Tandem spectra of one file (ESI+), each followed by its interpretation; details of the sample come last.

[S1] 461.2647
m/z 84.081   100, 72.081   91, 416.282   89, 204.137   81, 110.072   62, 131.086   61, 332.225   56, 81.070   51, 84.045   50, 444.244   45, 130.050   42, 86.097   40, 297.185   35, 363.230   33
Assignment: Best ion formula, uncertain: C25H37N2O6+. This scan alone may not settle the call. The spectrum may be mixed. Elutes at 8.8 min. CE 32.
Peak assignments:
  m/z 72.081 C4H10N+
  m/z 81.070 C6H9+
  m/z 84.045 C4H6NO+
  m/z 84.081 C5H10N+
  m/z 86.097 C5H12N+
  m/z 130.050 C5H8NO3+
  m/z 131.086 C10H11+
  m/z 297.185 C20H25O2+
  m/z 332.225 C23H28N2+•

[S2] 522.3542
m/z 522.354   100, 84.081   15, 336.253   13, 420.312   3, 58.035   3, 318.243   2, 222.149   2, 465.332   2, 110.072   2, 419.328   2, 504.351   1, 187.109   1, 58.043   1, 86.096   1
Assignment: Best ion formula, uncertain: C28H48N3O6+. This scan alone may not settle the call. Elutes at 8.6 min. CE 32.
Peak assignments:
  m/z 84.081 C5H10N+
  m/z 86.096 C5H12N+
  m/z 110.072 C5H8N3+
  m/z 187.109 C8H15N2O3+
  m/z 222.149 C13H20NO2+
  m/z 318.243 C20H32NO2+
  m/z 336.253 C20H34NO3+
  m/z 419.328 C25H43N2O3+
  m/z 420.312 C25H42NO4+
  m/z 465.332 C26H45N2O5+
  m/z 522.354 C28H48N3O6+ (precursor)

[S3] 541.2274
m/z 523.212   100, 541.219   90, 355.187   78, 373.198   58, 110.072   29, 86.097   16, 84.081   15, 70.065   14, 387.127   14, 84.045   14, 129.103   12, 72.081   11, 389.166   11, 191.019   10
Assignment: By mass alone: 110.072 C5H8N3+, 86.097 C5H12N+, 84.081 C5H10N+, 84.045 C4H6NO+, 72.081 C4H10N+, 70.065 C4H8N+. Possible markers: 110.072 (histidine immonium), 86.097 (leucine or isoleucine immonium). Elutes at 8.7 min. CE 32.

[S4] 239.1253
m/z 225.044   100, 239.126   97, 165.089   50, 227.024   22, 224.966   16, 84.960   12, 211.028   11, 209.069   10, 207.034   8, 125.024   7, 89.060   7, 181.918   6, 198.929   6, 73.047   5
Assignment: Reads as siloxane background ion. The spectrum may be mixed. Elutes at 8.7 min. CE 32.

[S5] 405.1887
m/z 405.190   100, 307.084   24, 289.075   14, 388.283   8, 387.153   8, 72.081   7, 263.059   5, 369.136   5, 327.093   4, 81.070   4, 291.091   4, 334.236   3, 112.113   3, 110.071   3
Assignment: By mass alone: 112.113 C7H14N+, 110.071 C5H8N3+, 81.070 C6H9+, 72.081 C4H10N+. Elutes at 8.9 min. CE 32.

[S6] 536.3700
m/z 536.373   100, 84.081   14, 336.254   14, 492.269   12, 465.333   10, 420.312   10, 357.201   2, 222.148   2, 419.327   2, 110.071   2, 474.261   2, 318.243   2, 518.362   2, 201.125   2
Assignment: By mass alone: 110.071 C5H8N3+, 84.081 C5H10N+. Possible markers: 110.071 (histidine immonium), 84.081 (lysine or pipecolate immonium). Elutes at 8.6 min. CE 32.

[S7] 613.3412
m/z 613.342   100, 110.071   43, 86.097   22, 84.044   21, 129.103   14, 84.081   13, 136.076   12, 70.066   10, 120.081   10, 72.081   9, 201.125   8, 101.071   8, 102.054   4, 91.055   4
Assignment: By mass alone: 136.076 C8H10NO+, 120.081 C8H10N+, 110.071 C5H8N3+, 101.071 C4H9N2O+, 91.055 C7H7+, 86.097 C5H12N+, 84.081 C5H10N+, 84.044 C4H6NO+, 72.081 C4H10N+, 70.066 C4H8N+. Possible markers: 136.076 (tyrosine immonium), 120.081 (phenylalanine immonium), 110.071 (histidine immonium). Elutes at 8.8 min. CE 32.

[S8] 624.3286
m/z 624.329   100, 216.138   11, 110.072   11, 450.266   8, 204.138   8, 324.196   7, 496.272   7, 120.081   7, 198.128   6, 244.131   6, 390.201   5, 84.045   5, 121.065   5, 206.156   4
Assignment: By mass alone: 121.065 C8H9O+, 120.081 C8H10N+, 110.072 C5H8N3+, 84.045 C4H6NO+. Possible markers: 120.081 (phenylalanine immonium), 110.072 (histidine immonium), 84.045 (glutamate or glutamine fragment). Candidate ion formulas, none certain: C34H46N3O8+, score 0.31. Elutes at 8.7 min. CE 32.

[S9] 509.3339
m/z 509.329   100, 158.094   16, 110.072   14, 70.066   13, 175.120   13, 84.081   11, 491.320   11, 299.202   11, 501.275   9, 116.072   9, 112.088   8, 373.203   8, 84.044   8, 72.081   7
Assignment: By mass alone: 84.081 C5H10N+, 84.044 C4H6NO+, 72.081 C4H10N+, 70.066 C4H8N+. Possible markers: 84.081 (lysine or pipecolate immonium), 84.044 (glutamate or glutamine fragment), 70.066 (proline immonium). Elutes at 8.6 min. CE 32.

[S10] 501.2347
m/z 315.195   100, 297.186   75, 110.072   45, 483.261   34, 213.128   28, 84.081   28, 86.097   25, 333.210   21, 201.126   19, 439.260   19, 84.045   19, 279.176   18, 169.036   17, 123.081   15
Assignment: By mass alone: 123.081 C8H11O+, 110.072 C5H8N3+, 86.097 C5H12N+, 84.081 C5H10N+, 84.045 C4H6NO+. Possible markers: 110.072 (histidine immonium), 86.097 (leucine or isoleucine immonium), 84.081 (lysine or pipecolate immonium). Elutes at 8.7 min. CE 32.

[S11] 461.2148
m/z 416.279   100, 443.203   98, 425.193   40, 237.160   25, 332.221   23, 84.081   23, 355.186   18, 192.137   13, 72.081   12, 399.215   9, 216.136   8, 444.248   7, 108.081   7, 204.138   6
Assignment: Mass differences fit 2 H2O to 425.193. By mass alone: 108.081 C7H10N+, 84.081 C5H10N+, 72.081 C4H10N+. Possible markers: 84.081 (lysine or pipecolate immonium). The spectrum may be mixed. Elutes at 8.9 min. CE 32.

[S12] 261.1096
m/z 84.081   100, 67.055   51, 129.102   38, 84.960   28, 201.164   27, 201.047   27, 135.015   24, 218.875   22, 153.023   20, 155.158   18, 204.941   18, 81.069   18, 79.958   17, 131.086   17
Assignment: By mass alone: 131.086 C10H11+, 84.081 C5H10N+, 67.055 C5H7+. Possible markers: 84.081 (lysine or pipecolate immonium). Elutes at 8.6 min. CE 32.

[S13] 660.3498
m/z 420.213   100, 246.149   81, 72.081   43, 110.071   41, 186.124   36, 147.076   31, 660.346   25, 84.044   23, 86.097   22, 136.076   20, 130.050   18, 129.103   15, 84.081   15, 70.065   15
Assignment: Candidate ion formulas, none certain: C34H50N3O10+, score 0.54. Top candidate: [M+H]+ of C34H49N3O10. If C34H50N3O10+: fragment formulas: 420.213 C21H30N3O6+, 246.149 C15H20NO2+, 186.124 C8H16N3O2+, 147.076 C5H11N2O3+, 136.076 C8H10NO+, 130.050 C5H8NO3+, 129.103 C6H13N2O+, 110.071 C5H8N3+, 86.097 C5H12N+, 84.081 C5H10N+, 84.044 C4H6NO+, 72.081 C4H10N+, 70.065 C4H8N+. The spectrum may be mixed. Elutes at 8.8 min. CE 32.

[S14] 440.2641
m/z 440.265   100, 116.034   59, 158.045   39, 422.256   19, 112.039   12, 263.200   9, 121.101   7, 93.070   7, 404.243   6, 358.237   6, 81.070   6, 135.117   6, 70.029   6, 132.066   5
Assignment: Best ion formula, uncertain: C23H38NO7+. Elutes at 8.6 min. CE 32.
Peak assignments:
  m/z 70.029 C3H4NO+
  m/z 81.070 C6H9+
  m/z 93.070 C7H9+
  m/z 112.039 C5H6NO2+
  m/z 116.034 C4H6NO3+
  m/z 121.101 C9H13+
  m/z 132.066 C5H10NO3+
  m/z 135.117 C10H15+
  m/z 158.045 C6H8NO4+
  m/z 263.200 C17H27O2+
  m/z 358.237 C22H32NO3+
  m/z 404.243 C23H34NO5+
  m/z 440.265 C23H38NO7+ (precursor)

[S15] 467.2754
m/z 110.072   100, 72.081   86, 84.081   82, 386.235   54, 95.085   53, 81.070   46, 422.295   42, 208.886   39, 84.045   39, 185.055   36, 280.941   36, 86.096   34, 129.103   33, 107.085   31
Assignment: Best ion formula, uncertain: C24H39N2O7+. This scan alone may not settle the call. Elutes at 8.7 min. CE 32.
Peak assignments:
  m/z 72.081 C4H10N+
  m/z 81.070 C6H9+
  m/z 84.045 C4H6NO+
  m/z 84.081 C5H10N+
  m/z 86.096 C5H12N+
  m/z 95.085 C7H11+
  m/z 107.085 C8H11+
  m/z 129.103 C6H13N2O+
  m/z 185.055 C7H9N2O4+

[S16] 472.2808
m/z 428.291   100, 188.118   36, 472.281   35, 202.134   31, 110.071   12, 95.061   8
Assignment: Best ion formula, uncertain: C26H38N3O5+. Elutes at 8.8 min. CE 32.
Peak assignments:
  m/z 95.061 C5H7N2+
  m/z 110.071 C5H8N3+
  m/z 188.118 C11H14N3+
  m/z 202.134 C12H16N3+
  m/z 428.291 C25H38N3O3+
  m/z 472.281 C26H38N3O5+ (precursor)

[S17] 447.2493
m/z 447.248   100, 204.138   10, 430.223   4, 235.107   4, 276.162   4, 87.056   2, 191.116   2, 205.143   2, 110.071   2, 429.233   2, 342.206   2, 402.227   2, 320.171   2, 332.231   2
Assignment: Best ion formula, uncertain: C24H35N2O6+. Elutes at 8.7 min. CE 32.
Peak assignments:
  m/z 87.056 C3H7N2O+
  m/z 204.138 C13H18NO+
  m/z 235.107 C12H15N2O3+
  m/z 342.206 C21H28NO3+
  m/z 402.227 C23H32NO5+
  m/z 430.223 C24H32NO6+
  m/z 447.248 C24H35N2O6+ (precursor)

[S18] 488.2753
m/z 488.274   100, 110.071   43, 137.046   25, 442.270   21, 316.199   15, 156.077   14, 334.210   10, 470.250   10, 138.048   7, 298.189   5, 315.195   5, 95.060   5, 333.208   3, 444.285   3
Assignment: Mass differences fit CH2O2 to 442.270. By mass alone: 156.077 C6H10N3O2+, 137.046 C5H5N4O+, 110.071 C5H8N3+, 95.060 C5H7N2+. Possible markers: 110.071 (histidine immonium). The spectrum may be mixed. Elutes at 8.8 min. CE 32.

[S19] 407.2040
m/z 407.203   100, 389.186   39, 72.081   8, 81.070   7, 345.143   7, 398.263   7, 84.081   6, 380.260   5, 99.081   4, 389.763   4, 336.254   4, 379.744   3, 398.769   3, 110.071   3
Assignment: By mass alone: 110.071 C5H8N3+, 84.081 C5H10N+, 81.070 C6H9+, 72.081 C4H10N+. Possible markers: 84.081 (lysine or pipecolate immonium). Elutes at 8.8 min. CE 32.

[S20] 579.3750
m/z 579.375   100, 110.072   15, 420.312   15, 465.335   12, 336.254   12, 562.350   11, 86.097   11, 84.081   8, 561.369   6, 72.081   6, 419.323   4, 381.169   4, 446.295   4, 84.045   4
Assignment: Mass differences fit NH3 to 562.350. Candidate ion formulas, none certain: C30H51N4O7+, score 0.65. If C30H51N4O7+: main product ions: 562.350 C30H48N3O7+, 420.312 C25H42NO4+, 419.323 C20H43N4O5+, 336.254 C20H34NO3+, 110.072 C5H8N3+, 86.097 C5H12N+, 84.081 C5H10N+, 84.045 C4H6NO+, 72.081 C4H10N+. The spectrum may be mixed. Elutes at 8.8 min. CE 32.

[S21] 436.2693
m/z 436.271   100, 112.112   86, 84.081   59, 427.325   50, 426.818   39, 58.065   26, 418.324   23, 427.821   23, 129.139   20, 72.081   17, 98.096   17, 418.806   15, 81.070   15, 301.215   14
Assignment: Best ion formula, uncertain: C24H38NO6+. The spectrum may be mixed. Elutes at 8.8 min. CE 32.
Peak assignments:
  m/z 58.065 C3H8N+
  m/z 72.081 C4H10N+
  m/z 81.070 C6H9+
  m/z 84.081 C5H10N+
  m/z 98.096 C6H12N+
  m/z 112.112 C7H14N+
  m/z 436.271 C24H38NO6+ (precursor)

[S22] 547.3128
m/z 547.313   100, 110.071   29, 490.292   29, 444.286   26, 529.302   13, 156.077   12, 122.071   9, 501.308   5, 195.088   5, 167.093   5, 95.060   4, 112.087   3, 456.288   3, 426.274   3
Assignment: Likely formula C28H42N4O7 ([M+H]+, ion C28H43N4O7+). Likely class: Carboxylic acids and derivatives. Elutes at 8.7 min. CE 32.
Peak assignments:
  m/z 95.060 C5H7N2+
  m/z 110.071 C5H8N3+
  m/z 112.087 C5H10N3+
  m/z 122.071 C6H8N3+
  m/z 156.077 C6H10N3O2+
  m/z 167.093 C7H11N4O+
  m/z 195.088 C8H11N4O2+
  m/z 444.286 C25H38N3O4+
  m/z 490.292 C26H40N3O6+
  m/z 501.308 C27H41N4O5+
  m/z 529.302 C28H41N4O6+
  m/z 547.313 C28H43N4O7+ (precursor)

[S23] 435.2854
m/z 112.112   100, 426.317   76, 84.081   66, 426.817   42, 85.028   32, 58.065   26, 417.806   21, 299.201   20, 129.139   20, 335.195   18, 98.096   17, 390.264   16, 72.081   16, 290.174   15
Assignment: By mass alone: 129.139 C7H17N2+, 112.112 C7H14N+, 98.096 C6H12N+, 85.028 C4H5O2+, 84.081 C5H10N+, 72.081 C4H10N+, 58.065 C3H8N+. Possible markers: 84.081 (lysine or pipecolate immonium). The spectrum may be mixed. Elutes at 8.7 min. CE 32.

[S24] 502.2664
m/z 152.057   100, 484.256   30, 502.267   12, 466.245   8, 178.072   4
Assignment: Likely formula C25H35N5O6 ([M+H]+, ion C25H36N5O6+). Elutes at 8.8 min. CE 32.
Peak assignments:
  m/z 152.057 C5H6N5O+
  m/z 466.245 C25H32N5O4+
  m/z 484.256 C25H34N5O5+
  m/z 502.267 C25H36N5O6+ (precursor)
Structure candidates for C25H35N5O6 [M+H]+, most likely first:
  O=C(CCCC=CCC1C(=O)CC(O)C1C=CC(O)CCCCCO)Nc1nc2[nH]cnc2c(=O)[nH]1 (in silico), p=0.16
  other, p=0.84

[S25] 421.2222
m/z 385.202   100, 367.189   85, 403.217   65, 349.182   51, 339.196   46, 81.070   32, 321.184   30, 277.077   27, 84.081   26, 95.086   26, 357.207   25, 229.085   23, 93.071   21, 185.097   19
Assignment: Mass differences fit 2 H2O to 385.202, CH2O2 + H2O to 357.207. By mass alone: 95.086 C7H11+, 84.081 C5H10N+, 81.070 C6H9+. Possible markers: 84.081 (lysine or pipecolate immonium). Elutes at 8.9 min. CE 32.

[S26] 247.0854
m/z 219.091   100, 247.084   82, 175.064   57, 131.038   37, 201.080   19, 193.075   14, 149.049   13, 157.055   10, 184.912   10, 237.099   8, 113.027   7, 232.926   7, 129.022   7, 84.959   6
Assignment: Mass differences fit CO to 219.091, CH2O2 to 201.080. Elutes at 8.8 min. CE 32.

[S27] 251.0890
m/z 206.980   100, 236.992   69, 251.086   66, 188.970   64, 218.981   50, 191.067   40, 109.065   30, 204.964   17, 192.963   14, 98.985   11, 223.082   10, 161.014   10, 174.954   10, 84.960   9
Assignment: Mass differences fit C2H4O2 to 191.067. By mass alone: 109.065 C7H9O+. Elutes at 8.8 min. CE 32.

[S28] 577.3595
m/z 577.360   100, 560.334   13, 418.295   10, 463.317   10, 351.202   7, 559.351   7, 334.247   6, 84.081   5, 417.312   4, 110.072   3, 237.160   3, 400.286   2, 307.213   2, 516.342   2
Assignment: Best ion formula, uncertain: C30H49N4O7+. Elutes at 8.7 min. CE 32.
Peak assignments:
  m/z 84.081 C5H10N+
  m/z 110.072 C5H8N3+
  m/z 237.160 C13H21N2O2+
  m/z 351.202 C17H27N4O4+
  m/z 400.286 C25H38NO3+
  m/z 417.312 C25H41N2O3+
  m/z 418.295 C25H40NO4+
  m/z 463.317 C26H43N2O5+
  m/z 559.351 C30H47N4O6+
  m/z 560.334 C30H46N3O7+
  m/z 577.360 C30H49N4O7+ (precursor)

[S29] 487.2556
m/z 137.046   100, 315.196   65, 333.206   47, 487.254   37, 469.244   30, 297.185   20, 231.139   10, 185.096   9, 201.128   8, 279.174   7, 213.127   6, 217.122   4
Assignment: Likely formula C25H34N4O6 ([M+H]+, ion C25H35N4O6+). This scan alone may not settle the call. Elutes at 8.8 min. CE 32.
Peak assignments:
  m/z 137.046 C5H5N4O+
  m/z 185.096 C13H13O+
  m/z 201.128 C14H17O+
  m/z 213.127 C15H17O+
  m/z 217.122 C14H17O2+
  m/z 231.139 C15H19O2+
  m/z 279.174 C20H23O+
  m/z 297.185 C20H25O2+
  m/z 315.196 C20H27O3+
  m/z 333.206 C20H29O4+
  m/z 469.244 C25H33N4O5+
  m/z 487.254 C25H35N4O6+ (precursor)

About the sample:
Sample origin: Homo sapiens
Mass spectrometer: Thermo Q Exactive HF-X Orbitrap
Study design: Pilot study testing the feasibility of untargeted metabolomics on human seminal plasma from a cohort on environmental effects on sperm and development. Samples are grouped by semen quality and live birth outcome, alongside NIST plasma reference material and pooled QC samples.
Material: seminal plasma
Birth outcome: Live birth
Clinical group: low semen quality
Sample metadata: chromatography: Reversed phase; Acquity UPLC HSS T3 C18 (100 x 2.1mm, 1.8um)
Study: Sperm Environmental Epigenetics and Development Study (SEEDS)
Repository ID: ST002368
